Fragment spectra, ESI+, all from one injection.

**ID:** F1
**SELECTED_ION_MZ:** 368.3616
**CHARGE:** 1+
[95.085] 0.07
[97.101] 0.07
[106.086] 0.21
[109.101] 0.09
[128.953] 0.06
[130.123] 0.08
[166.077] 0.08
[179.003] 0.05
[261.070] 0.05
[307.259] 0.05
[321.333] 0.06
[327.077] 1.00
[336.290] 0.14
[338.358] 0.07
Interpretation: Low-mass fragments fit 130.123 C7H16NO+, 109.101 C8H13+, 106.086 C4H12NO2+, 97.101 C7H13+, 95.085 C7H11+. Formula: undetermined. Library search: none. It comes off at 1754 s.

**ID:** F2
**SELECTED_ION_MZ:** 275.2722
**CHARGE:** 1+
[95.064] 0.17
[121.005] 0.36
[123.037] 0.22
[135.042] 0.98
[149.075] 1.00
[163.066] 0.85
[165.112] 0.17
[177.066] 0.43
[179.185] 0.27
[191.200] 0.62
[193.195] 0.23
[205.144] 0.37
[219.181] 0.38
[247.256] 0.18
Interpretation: Composition C20H35+; not identified further. This scan alone may not settle the call. Much of the strong signal is not assigned to this ion. It comes off at 1758 s.

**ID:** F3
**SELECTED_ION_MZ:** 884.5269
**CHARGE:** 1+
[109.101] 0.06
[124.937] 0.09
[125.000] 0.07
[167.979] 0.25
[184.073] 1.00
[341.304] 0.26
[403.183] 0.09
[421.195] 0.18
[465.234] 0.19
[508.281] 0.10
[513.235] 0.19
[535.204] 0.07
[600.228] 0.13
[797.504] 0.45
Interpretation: Low-mass fragments fit 109.101 C8H13+. Formula: undetermined. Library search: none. It comes off at 1768 s.

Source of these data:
Organism or sample type: Mus musculus
Instrument: LTQ Orbitrap Velos
Study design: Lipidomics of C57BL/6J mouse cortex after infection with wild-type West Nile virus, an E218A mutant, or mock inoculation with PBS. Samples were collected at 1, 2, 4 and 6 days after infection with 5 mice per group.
Strain: C57BL/6J
Time: 1 days
Material: brain cortex
Method: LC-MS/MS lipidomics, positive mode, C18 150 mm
Treatment: wild-type West Nile virus
Extract: MPLEx chloroform/methanol, lipid phase
Dataset: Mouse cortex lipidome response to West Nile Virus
Keywords: omics, lipidomics, WNV
Accession: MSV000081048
